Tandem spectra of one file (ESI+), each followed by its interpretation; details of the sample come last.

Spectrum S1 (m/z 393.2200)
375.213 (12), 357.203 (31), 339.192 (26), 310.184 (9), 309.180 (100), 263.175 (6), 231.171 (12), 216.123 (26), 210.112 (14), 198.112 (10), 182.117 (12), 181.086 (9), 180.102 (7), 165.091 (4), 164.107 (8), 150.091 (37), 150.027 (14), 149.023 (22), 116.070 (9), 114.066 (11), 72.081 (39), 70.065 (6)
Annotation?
By mass alone: 164.107 C10H14NO+, 150.091 C9H12NO+, 116.070 C5H10NO2+, 114.066 C4H8N3O+, 72.081 C4H10N+, 70.065 C4H8N+. No formula scored well. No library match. Elutes at 64 s.

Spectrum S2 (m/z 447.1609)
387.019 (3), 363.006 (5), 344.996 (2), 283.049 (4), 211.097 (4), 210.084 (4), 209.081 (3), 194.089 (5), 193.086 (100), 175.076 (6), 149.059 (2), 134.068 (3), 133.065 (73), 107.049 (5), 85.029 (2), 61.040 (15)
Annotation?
Formula candidates: C18H27N2O11+ (83% of fragment height). Assuming C18H27N2O11+: fragments: 193.086 C11H13O3+, 175.076 C11H11O2+, 133.065 C9H9O+, 107.049 C7H7O+. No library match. Elutes at 64 s.

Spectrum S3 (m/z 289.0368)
289.038 (2, C11H13O7S+ (precursor)), 243.032 (4), 229.191 (3), 229.017 (25, C9H9O5S+ (C2H4O2 lost)), 209.080 (4), 203.001 (5, C7H7O5S+ (C4H6O2 lost)), 191.070 (11, C11H11O3+ (H2O4S lost)), 163.075 (13, C10H11O2+ (CH2O5S lost)), 149.060 (43, C9H9O2+ (C2H4O5S lost)), 145.065 (4), 132.053 (3), 131.049 (100, C9H7O+ (C2H6O6S lost)), 130.086 (3), 130.050 (3), 127.075 (5, C7H11O2+ (C4H2O5S lost)), 123.044 (8, C7H7O2+ (C4H6O5S lost)), 117.070 (13, C9H9+ (C2H4O7S lost)), 103.054 (7, C8H7+ (C3H6O7S lost)), 85.065 (20, C5H9O+), 85.028 (5, C4H5O2+), 84.081 (5), 60.081 (3)
Annotation?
Likely formula C11H12O7S ([M+H]+, ion C11H13O7S+). (p = 0.75). Elutes at 65 s.
Candidates, with the chance of each: O=C1CCC(Cc2ccc(O)c(OS(=O)(=O)O)c2)O1 as [M+H]+: 5%; O=C1CCC(Cc2ccc(OS(=O)(=O)O)c(O)c2)O1 as [M+H]+: 3%; 4-hydroxy-5-(4-hydroxy-3-sulfooxyphenyl)pentanoic acid, O=C(O)CCC(O)Cc1ccc(O)c(OS(=O)(=O)O)c1 as [M+H-H2O]+: 3%; something else: 89%

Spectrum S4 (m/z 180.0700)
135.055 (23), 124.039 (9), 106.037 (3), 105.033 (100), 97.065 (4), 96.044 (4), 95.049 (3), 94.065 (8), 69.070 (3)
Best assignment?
No formula scored well. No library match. Elutes at 66 s.

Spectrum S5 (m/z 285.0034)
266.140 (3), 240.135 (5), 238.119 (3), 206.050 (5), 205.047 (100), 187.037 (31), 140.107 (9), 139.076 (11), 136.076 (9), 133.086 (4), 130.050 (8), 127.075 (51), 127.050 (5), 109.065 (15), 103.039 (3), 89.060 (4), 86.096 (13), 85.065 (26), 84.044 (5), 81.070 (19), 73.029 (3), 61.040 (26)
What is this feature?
Losses from the precursor: SO3 to 205.047. By mass alone: 130.050 C5H8NO3+, 81.070 C6H9+. No formula scored well. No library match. Elutes at 66 s.

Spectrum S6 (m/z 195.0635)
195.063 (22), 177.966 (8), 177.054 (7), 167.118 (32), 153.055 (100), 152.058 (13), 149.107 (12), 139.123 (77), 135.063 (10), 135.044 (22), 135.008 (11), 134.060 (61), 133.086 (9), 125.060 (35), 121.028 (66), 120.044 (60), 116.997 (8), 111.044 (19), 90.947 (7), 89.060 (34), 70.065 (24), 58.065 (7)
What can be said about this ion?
Losses from the precursor: HNCO to 152.058. By mass alone: 153.055 C8H9O3+, 125.060 C7H9O2+, 111.044 C6H7O2+, 89.060 C4H9O2+, 58.065 C3H8N+. No formula scored well. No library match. Elutes at 66 s.

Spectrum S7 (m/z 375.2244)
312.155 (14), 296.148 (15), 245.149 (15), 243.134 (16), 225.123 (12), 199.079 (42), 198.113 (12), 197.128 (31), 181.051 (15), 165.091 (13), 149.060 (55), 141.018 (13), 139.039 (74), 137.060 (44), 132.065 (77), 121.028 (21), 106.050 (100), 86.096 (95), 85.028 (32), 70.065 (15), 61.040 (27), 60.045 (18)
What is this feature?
By mass alone: 139.039 C7H7O3+, 132.065 C5H10NO3+, 106.050 C3H8NO3+, 86.096 C5H12N+, 85.028 C4H5O2+, 70.065 C4H8N+, 60.045 C2H6NO+. No formula scored well. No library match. Elutes at 67 s.

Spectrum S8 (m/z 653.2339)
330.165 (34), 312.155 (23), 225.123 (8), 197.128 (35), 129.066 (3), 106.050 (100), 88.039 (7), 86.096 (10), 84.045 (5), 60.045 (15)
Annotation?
By mass alone: 106.050 C3H8NO3+, 88.039 C3H6NO2+, 86.096 C5H12N+, 60.045 C2H6NO+. No formula scored well. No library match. Elutes at 67 s.

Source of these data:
Sample origin: Homo sapiens
Instrument: Q Exactive
Preparation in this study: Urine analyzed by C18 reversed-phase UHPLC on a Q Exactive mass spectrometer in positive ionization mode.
Method: C18 RP-UHPLC positive mode, Q Exactive
Clinical group: healthy
Material: urine
Title: SEED Grants - - Urine
Tags: GNPS, Urine, SEED Grants, Metabolomics
